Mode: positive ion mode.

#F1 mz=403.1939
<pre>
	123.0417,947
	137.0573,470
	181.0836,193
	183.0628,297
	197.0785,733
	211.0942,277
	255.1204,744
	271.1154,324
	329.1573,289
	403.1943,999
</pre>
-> No formula scored well. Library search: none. Observed at 5.0 min.

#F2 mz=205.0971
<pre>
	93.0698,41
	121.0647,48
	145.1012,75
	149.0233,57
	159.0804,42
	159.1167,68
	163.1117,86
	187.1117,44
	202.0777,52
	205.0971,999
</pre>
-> Ion C11H13N2O2+, likely [M+H]+ of C11H12N2O2; structure open. Observed at 5.1 min.

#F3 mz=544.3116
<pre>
	73.0284,22
	85.0284,26
	91.0390,28
	97.0284,24
	202.0777,71
	290.2115,145 C18H28NO2+
	308.2223,24
	382.2589,999 C21H36NO5+ (loss of C6H10O5)
	383.2623,32
	544.3116,609 C27H46NO10+ precursor
</pre>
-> Tentative composition C27H46NO10+. Estimated probability 0.68. Observed at 5.1 min.

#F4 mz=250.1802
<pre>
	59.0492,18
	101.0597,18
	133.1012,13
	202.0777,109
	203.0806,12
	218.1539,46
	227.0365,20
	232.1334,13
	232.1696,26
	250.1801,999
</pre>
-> Tentative composition C15H24NO2+. Observed at 5.1 min.

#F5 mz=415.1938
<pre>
	123.0416,427 C5H8NaO2+
	181.0834,153 C8H14NaO3+
	195.0991,184 C9H16NaO3+
	202.0777,616
	209.0784,702 C9H14NaO4+
	223.0940,258 C10H16NaO4+ (loss of C8H16O5)
	255.1203,863 C11H20NaO5+ (loss of C7H12O4)
	267.1203,249 C12H20NaO5+ (loss of C6H12O4)
	283.1151,190 C12H20NaO6+ (loss of C6H12O3)
	415.1942,999 C18H32NaO9+ precursor
</pre>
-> Ion C18H32NaO9+, likely [M+Na]+ of C18H32O9; structure open. Estimated probability 0.75. Observed at 5.1 min.

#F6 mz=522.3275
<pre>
	114.1277,999 C7H16N+
	154.1226,185 C9H16NO+
	202.0777,357
	228.1593,92 C12H22NO3+
	229.1434,86 C12H21O4+
	246.1700,551 C12H24NO4+
	360.2745,185 C19H38NO5+ (loss of C6H10O5)
	408.2230,109 C18H34NO9+ (loss of C7H14O)
	477.1645,58
	522.3273,501 C25H48NO10+ precursor
</pre>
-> Tentative composition C25H48NO10+. Estimated probability 0.58. Observed at 5.1 min.

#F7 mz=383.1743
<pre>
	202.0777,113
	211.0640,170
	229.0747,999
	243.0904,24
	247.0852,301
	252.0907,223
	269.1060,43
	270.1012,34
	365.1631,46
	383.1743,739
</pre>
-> No formula scored well. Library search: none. Observed at 5.1 min.

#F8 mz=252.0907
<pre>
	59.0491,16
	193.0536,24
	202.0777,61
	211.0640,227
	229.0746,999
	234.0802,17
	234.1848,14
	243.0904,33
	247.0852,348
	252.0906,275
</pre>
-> Likely metal adduct ion. Estimated probability 0.65. Observed at 5.1 min.

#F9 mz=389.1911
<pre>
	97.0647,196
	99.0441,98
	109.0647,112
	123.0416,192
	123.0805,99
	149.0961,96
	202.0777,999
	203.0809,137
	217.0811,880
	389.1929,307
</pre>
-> Low-mass fragments fit 149.0961 C10H13O+, 109.0647 C7H9O+, 99.0441 C5H7O2+, 97.0647 C6H9O+. No formula scored well. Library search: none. Observed at 5.1 min.

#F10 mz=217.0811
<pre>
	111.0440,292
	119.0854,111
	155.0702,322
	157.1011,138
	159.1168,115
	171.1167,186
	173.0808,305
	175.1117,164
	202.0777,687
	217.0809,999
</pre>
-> Tentative composition C8H13N2O5+. This spectrum alone may not be enough to confirm it. Observed at 5.1 min.

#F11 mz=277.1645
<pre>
	97.0647,176 C6H9O+ (loss of C7H16O5)
	107.0854,188 C8H11+ (loss of C5H14O6)
	123.0804,253
	125.0960,472
	171.1378,280 C10H19O2+ (loss of C3H6O4)
	202.0777,999
	203.1278,307 C10H19O4+ (loss of C3H6O2)
	217.1222,195
	259.1328,225
	259.1538,196 C13H23O5+ (loss of H2O)
</pre>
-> Ion C13H25O6+, likely [M+H]+ of C13H24O6; structure open. Estimated probability 0.96. Observed at 5.1 min.

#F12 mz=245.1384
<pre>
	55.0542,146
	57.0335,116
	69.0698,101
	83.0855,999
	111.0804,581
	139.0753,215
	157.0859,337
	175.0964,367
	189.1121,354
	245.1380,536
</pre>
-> Mass differences fit C6H10O5 to 83.0855. Formula candidates: C12H21O5+ 0.82. If right, neutral C12H20O5, [M+H]+. If C12H21O5+: fragment formulas: 189.1121 C9H17O4+, 175.0964 C8H15O4+, 157.0859 C8H13O3+, 139.0753 C8H11O2+, 111.0804 C7H11O+, 83.0855 C6H11+, 69.0698 C5H9+, 57.0335 C3H5O+, 55.0542 C4H7+. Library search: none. Observed at 5.2 min.

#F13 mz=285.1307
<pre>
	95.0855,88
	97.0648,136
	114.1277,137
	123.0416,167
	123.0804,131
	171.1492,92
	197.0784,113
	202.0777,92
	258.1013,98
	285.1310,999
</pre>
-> Low-mass fragments fit 114.1277 C7H16N+, 97.0648 C6H9O+, 95.0855 C7H11+. No formula scored well. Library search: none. Observed at 5.2 min.

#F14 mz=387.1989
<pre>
	123.0416,227 C5H8NaO2+
	138.0651,66
	181.0835,174 C8H14NaO3+
	183.0628,317 C7H12NaO4+
	195.0992,151 C9H16NaO3+ (loss of C8H16O5)
	197.0784,98 C8H14NaO4+ (loss of C9H18O4)
	202.0777,357
	255.1203,628 C11H20NaO5+ (loss of C6H12O3)
	355.1054,75
	387.1992,999 C17H32NaO8+ precursor
</pre>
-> Ion C17H32NaO8+, likely [M+Na]+ of C17H32O8; structure open. Estimated probability 0.77. Observed at 5.2 min.

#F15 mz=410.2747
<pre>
	95.0855,358 C7H11+
	97.0647,976 C6H9O+
	99.0440,329 C5H7O2+
	99.0804,289 C6H11O+
	101.0597,606 C5H9O2+
	113.0596,225 C6H9O2+
	115.0753,286 C6H11O2+
	123.0804,633
	131.0702,652 C6H11O3+
	202.0777,999
</pre>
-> Ion C19H40NO8+, likely [M+NH4]+ of C19H36O8; structure open. Estimated probability 0.79. Observed at 5.2 min.

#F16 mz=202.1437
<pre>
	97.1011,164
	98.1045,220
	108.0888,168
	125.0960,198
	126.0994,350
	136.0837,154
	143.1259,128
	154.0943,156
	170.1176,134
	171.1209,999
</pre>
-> Composition C10H20NO3+; not identified further. Some main peaks are unassigned, so the spectrum may be mixed. Observed at 5.2 min.

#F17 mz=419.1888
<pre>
	123.0416,999 C5H8NaO2+
	137.0573,615 C6H10NaO2+
	165.0521,75 C7H10NaO3+
	179.0679,201 C8H12NaO3+
	197.0784,644 C8H14NaO4+
	202.0777,330
	211.0941,299 C9H16NaO4+
	271.1152,324 C11H20NaO6+ (loss of C6H12O4)
	345.1521,183 C14H26NaO8+ (loss of C3H6O2)
	419.1884,430 C17H32NaO10+ precursor
</pre>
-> Tentative composition C17H32NaO10+. Another ion of the same compound would help confirm this. Estimated probability 0.70. Observed at 5.2 min.

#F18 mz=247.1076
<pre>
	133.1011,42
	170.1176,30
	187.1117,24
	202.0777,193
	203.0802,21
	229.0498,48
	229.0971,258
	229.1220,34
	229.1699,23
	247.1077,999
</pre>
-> Tentative composition C13H15N2O3+. Observed at 5.2 min.

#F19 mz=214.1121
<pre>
	84.9597,41
	95.0491,67
	95.0855,49
	105.0447,71 C6H5N2+ (loss of C2H11N3S)
	141.0005,212
	154.1227,38
	158.0271,145
	158.0495,999
	202.0777,195
	214.1122,576 C8H16N5S+ precursor
</pre>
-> Tentatively CSc1nc(N)nc(NC(C)(C)C)n1 or a related isomer (C8H15N5S, [M+H]+). Estimated probability 0.58. Observed at 5.2 min.
Possible structures for C8H15N5S [M+H]+ (probability): CSc1nc(N)nc(NC(C)(C)C)n1 32%; none of these 68%

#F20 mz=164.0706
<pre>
	91.0542,65 C7H7+ (loss of C2H3NO2)
	93.0698,204 C7H9+ (loss of C2HNO2)
	108.0807,218 C7H10N+ (loss of C2O2)
	121.1012,86
	136.0757,201 C8H10NO+ (loss of CO)
	139.9822,92
	140.9820,245
	140.9855,66
	141.9785,55
	164.0706,999 C9H10NO2+ precursor
</pre>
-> Composition C9H10NO2+; not identified further. Estimated probability 1.00. Observed at 5.2 min.

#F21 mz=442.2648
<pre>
	57.0335,137 C3H5O+
	59.0492,205 C3H7O+
	71.0492,213 C4H7O+
	95.0855,145 C7H11+
	97.0648,539 C6H9O+
	99.0440,319 C5H7O2+
	101.0597,256 C5H9O2+
	113.0597,238 C6H9O2+
	131.0702,181 C6H11O3+
	202.0777,999
</pre>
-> Ion C19H40NO10+, likely [M+NH4]+ of C19H36O10; structure open. Estimated probability 0.89. Observed at 5.2 min.

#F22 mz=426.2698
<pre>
	57.0335,264 C3H5O+
	95.0855,308 C7H11+
	97.0648,999 C6H9O+
	99.0440,606 C5H7O2+
	101.0597,614 C5H9O2+
	111.0804,308 C7H11O+
	113.0596,463 C6H9O2+
	123.0804,321
	202.0777,673
	426.2697,254 C19H40NO9+ precursor
</pre>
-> Ion C19H40NO9+, likely [M+NH4]+ of C19H36O9; structure open. Estimated probability 0.78. Observed at 5.3 min.

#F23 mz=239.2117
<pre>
	89.0597,127
	109.0647,123 C7H9O+ (loss of C7H18N2)
	123.0804,178
	151.1230,136 C9H15N2+ (loss of C5H12O)
	179.1066,136
	193.1223,186
	202.0777,125
	221.1172,110
	221.2012,999 C14H25N2+ (loss of H2O)
	239.2118,879 C14H27N2O+ precursor
</pre>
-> Ion C14H27N2O+, likely [M+H]+ of C14H26N2O; structure open. Estimated probability 0.77. Observed at 5.3 min.

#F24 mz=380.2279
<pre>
	95.0856,140 C7H11+
	97.0648,316 C6H9O+
	99.0441,170 C5H7O2+
	101.0597,231 C5H9O2+
	113.0597,188 C6H9O2+
	115.0753,126 C6H11O2+
	123.0804,139
	202.0777,193
	344.2223,253
	362.2329,999
</pre>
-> Ion C17H34NO8+, likely [M+NH4]+ of C17H30O8; structure open. A better scan would help confirm this. Estimated probability 0.84. Observed at 5.3 min.

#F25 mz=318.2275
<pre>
	95.0854,509 C7H11+
	97.0647,999 C6H9O+
	99.0440,454 C5H7O2+
	101.0596,509 C5H9O2+
	109.1011,271 C8H13+
	113.0596,209 C6H9O2+
	123.0803,428
	137.0960,262
	179.1065,170
	202.0777,205
</pre>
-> Ion C16H32NO5+, likely [M+NH4]+ of C16H28O5; structure open. A better scan would help confirm this. Estimated probability 0.82. Observed at 5.3 min.

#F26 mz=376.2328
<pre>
	95.0855,644 C7H11+
	97.0648,999 C6H9O+
	99.0441,701 C5H7O2+
	99.0804,371 C6H11O+
	101.0597,507 C5H9O2+
	113.0597,432 C6H9O2+
	115.0753,463 C6H11O2+
	123.0805,890
	202.0777,936
	376.2332,550 C18H34NO7+ precursor
</pre>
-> Ion C18H34NO7+, likely [M+NH4]+ of C18H30O7; structure open. Estimated probability 0.86. Observed at 5.3 min.

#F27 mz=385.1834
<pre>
	123.0416,737 C5H8NaO2+
	137.0573,207 C6H10NaO2+
	181.0835,328 C8H14NaO3+
	183.0628,341 C7H12NaO4+
	197.0784,243 C8H14NaO4+ (loss of C9H16O4)
	202.0777,804
	237.1098,254 C11H18NaO4+ (loss of C6H12O4)
	255.1204,465 C11H20NaO5+ (loss of C6H10O3)
	311.1466,262 C14H24NaO6+ (loss of C3H6O2)
	385.1840,999 C17H30NaO8+ precursor
</pre>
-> Ion C17H30NaO8+, likely [M+Na]+ of C17H30O8; structure open. A better scan would help confirm this. Estimated probability 0.82. Observed at 5.3 min.

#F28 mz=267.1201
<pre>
	109.0647,78 C7H9O+ (loss of C5H11NaO4)
	113.0597,52 C6H9O2+ (loss of C6H11NaO3)
	121.1011,62
	123.0804,162
	169.0859,106 C9H13O3+ (loss of C3H7NaO2)
	202.0777,142
	209.0783,76 C9H14NaO4+ (loss of C3H6O)
	209.1172,65 C12H17O3+ (loss of H3NaO2)
	249.1484,55
	267.1204,999 C12H20NaO5+ precursor
</pre>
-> Ion C12H20NaO5+, likely [M+Na]+ of C12H20O5; structure open. Estimated probability 0.83. Observed at 5.4 min.

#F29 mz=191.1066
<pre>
	105.0698,148 C8H9+ (loss of C4H6O2)
	109.0647,554 C7H9O+ (loss of C5H6O)
	116.9661,201
	139.9821,611
	145.1012,464 C11H13+ (loss of CH2O2)
	149.0961,196 C10H13O+ (loss of C2H2O)
	163.0753,155 C10H11O2+ (loss of C2H4)
	163.1117,213 C11H15O+ (loss of CO)
	167.9771,958
	191.1066,999 C12H15O2+ precursor
</pre>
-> Composition C12H15O2+; not identified further. Estimated probability 1.00. Observed at 5.4 min.
Possible structures for C12H14O2 [M+H]+ (probability): Ligustilide, CCCC=C1OC(=O)C2=C1CCC=C2 14%; none of these 86%

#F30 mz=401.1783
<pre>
	123.0416,999 C5H8NaO2+
	137.0572,395 C6H10NaO2+
	181.0834,170 C8H14NaO3+
	197.0784,481 C8H14NaO4+
	202.0777,581
	253.1046,182 C11H18NaO5+ (loss of C6H12O4)
	255.1202,229 C11H20NaO5+ (loss of C6H10O4)
	271.1152,185 C11H20NaO6+ (loss of C6H10O3)
	327.1415,145 C14H24NaO7+ (loss of C3H6O2)
	401.1783,497 C17H30NaO9+ precursor
</pre>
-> Ion C17H30NaO9+, likely [M+Na]+ of C17H30O9; structure open. Estimated probability 0.84. Observed at 5.4 min.

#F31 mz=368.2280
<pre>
	59.0492,184 C3H7O+
	95.0855,196 C7H11+
	97.0648,341 C6H9O+
	99.0440,207 C5H7O2+
	101.0597,397 C5H9O2+
	113.0597,188 C6H9O2+
	123.0804,204
	131.0702,230 C6H11O3+
	202.0777,999
	209.0783,198
</pre>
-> Ion C16H34NO8+, likely [M+NH4]+ of C16H30O8; structure open. Estimated probability 0.81. Observed at 5.4 min.

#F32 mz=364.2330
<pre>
	97.0647,999 C6H9O+
	99.0440,577 C5H7O2+
	101.0597,783 C5H9O2+
	109.0648,372 C7H9O+
	113.0597,600 C6H9O2+
	115.0753,713 C6H11O2+
	123.0805,637
	169.0859,316 C9H13O3+ (loss of C8H21NO4)
	202.0777,626
	364.2331,487 C17H34NO7+ precursor
</pre>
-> Tentative composition C17H34NO7+. Estimated probability 0.62. Observed at 5.4 min.

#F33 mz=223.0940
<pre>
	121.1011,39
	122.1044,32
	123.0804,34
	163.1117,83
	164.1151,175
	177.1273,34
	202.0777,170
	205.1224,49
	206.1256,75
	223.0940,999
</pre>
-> Tentative composition C10H16NaO4+. A better scan would help confirm this. Observed at 5.5 min.

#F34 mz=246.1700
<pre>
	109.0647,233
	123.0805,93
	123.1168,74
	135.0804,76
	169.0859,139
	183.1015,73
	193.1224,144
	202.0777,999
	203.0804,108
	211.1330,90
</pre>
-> Ion C12H24NO4+, likely [M+NH4]+ of C12H20O4; structure open. Observed at 5.5 min.

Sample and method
Source given for the study: environmental samples
Study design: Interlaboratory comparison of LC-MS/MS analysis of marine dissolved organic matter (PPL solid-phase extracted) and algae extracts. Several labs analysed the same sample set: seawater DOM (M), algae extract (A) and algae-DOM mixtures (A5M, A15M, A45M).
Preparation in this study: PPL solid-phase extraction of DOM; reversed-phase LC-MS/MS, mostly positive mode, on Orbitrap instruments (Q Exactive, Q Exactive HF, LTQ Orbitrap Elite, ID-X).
Sample metadata: material: algae extract; extract: PPL solid-phase extraction; method: laboratory 19
Project: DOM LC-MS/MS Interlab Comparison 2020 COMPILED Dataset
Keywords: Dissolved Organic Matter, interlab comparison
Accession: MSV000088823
